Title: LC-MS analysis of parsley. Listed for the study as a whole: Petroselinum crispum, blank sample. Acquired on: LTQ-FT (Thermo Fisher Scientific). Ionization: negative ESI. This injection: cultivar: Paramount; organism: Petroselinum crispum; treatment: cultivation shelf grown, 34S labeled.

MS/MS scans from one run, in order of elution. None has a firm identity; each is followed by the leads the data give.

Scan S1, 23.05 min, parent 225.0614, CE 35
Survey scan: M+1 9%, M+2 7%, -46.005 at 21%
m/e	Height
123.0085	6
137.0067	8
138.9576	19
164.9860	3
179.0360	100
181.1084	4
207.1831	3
Composition C7H13O8-; not identified further. This scan alone may not settle the call. Much of the strong signal is not assigned to this ion.

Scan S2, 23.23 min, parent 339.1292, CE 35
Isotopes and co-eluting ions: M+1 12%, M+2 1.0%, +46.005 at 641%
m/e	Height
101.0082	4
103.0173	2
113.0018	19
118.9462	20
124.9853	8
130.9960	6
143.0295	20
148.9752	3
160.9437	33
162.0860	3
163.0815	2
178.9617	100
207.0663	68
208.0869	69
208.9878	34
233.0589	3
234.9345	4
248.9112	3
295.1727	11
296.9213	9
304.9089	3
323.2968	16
Tentative composition C13H23O10-. This scan alone may not settle the call. Much of the strong signal is not assigned to this ion.

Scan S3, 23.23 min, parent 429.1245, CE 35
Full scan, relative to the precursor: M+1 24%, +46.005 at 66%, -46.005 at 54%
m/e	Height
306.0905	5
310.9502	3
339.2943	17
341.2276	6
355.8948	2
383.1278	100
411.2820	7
Tentative formulas, best first: C19H27O7P2-, score 0.24. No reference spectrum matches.

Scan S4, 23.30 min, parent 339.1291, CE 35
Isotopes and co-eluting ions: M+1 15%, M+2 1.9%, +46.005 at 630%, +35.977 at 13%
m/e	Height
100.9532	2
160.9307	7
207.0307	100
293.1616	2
Tentative composition C13H23O10-. This scan alone may not settle the call. (p = 0.75)

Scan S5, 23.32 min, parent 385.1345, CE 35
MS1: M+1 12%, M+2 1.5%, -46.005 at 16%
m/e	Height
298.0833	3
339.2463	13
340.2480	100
Tentative composition C14H25O12-. Another ion of the same compound would help confirm this. Much of the strong signal is not assigned to this ion.

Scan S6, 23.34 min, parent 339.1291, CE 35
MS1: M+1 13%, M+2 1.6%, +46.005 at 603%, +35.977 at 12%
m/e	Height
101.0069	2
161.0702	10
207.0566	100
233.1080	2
Tentative composition C13H23O10-. This scan alone may not settle the call. Much of the strong signal is not assigned to this ion.

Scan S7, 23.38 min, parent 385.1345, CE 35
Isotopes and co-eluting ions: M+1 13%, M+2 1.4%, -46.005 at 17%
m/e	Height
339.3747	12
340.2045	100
Tentative composition C14H25O12-. Another ion of the same compound would help confirm this. Much of the strong signal is not assigned to this ion.

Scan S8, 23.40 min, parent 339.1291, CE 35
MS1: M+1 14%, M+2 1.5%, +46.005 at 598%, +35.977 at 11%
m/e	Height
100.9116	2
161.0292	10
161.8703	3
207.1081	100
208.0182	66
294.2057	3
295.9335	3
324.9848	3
Tentative composition C13H23O10-. This scan alone may not settle the call.

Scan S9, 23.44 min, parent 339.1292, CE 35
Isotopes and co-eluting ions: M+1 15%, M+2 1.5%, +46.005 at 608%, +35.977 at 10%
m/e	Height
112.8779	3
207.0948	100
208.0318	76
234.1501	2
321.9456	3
Tentative composition C13H23O10-. This scan alone may not settle the call. Much of the strong signal is not assigned to this ion.

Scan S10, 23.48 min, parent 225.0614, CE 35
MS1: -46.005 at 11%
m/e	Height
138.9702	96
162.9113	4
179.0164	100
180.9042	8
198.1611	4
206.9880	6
Composition C7H13O8-; not identified further. This scan alone may not settle the call. Much of the strong signal is not assigned to this ion.

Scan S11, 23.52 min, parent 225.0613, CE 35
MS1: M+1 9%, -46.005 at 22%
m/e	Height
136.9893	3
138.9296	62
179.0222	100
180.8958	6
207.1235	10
Composition C7H13O8-; not identified further. This scan alone may not settle the call. Much of the strong signal is not assigned to this ion.

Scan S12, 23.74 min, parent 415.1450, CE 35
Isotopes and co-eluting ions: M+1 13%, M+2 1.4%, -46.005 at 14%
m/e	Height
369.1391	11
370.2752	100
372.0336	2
Losses from the precursor: CH2O2 to 369.1391. Tentative composition C15H27O13-. Much of the strong signal is not assigned to this ion.

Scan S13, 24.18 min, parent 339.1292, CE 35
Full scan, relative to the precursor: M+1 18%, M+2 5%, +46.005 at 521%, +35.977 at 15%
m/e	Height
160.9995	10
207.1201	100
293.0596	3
Tentative composition C13H23O10-. This scan alone may not settle the call. Much of the strong signal is not assigned to this ion.

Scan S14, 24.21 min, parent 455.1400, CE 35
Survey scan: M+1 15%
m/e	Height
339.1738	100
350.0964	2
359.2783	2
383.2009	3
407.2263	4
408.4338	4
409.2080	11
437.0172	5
Tentative formulas, best first: C20H28N2O6PS-, score 0.12. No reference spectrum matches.

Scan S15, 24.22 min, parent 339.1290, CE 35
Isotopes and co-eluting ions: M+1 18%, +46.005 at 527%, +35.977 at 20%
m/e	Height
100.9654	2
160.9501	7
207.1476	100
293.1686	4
Tentative composition C13H23O10-. This scan alone may not settle the call. Much of the strong signal is not assigned to this ion.

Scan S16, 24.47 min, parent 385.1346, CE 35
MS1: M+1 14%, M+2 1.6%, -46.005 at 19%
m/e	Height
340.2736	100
Tentative composition C14H25O12-. Another ion of the same compound would help confirm this. Much of the strong signal is not assigned to this ion.

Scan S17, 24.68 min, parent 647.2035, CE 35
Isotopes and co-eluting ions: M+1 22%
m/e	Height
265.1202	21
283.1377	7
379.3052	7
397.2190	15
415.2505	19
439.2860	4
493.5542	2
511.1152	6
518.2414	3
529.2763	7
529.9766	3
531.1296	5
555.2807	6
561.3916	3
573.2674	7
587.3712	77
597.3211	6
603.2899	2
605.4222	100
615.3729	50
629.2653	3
Tentative composition C24H39O20-. This scan alone may not settle the call. Much of the strong signal is not assigned to this ion.

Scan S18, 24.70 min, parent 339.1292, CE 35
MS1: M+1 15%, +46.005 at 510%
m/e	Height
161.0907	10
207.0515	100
Tentative composition C13H23O10-. (p = 0.62)

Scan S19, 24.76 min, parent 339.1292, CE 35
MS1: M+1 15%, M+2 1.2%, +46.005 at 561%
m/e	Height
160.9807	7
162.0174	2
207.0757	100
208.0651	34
Tentative composition C13H23O10-. This scan alone may not settle the call. Much of the strong signal is not assigned to this ion.

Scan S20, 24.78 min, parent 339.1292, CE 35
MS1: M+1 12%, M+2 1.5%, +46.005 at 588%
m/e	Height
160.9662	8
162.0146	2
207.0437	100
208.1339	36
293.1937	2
Tentative composition C13H23O10-. This scan alone may not settle the call. Much of the strong signal is not assigned to this ion.

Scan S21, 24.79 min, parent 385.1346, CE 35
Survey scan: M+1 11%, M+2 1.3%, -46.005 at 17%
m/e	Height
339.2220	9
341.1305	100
Tentative composition C14H25O12-. Another ion of the same compound would help confirm this. Much of the strong signal is not assigned to this ion.

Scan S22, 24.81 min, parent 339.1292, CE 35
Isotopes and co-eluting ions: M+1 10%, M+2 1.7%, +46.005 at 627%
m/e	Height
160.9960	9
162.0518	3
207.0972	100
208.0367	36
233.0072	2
Tentative composition C13H23O10-. This scan alone may not settle the call. Much of the strong signal is not assigned to this ion.
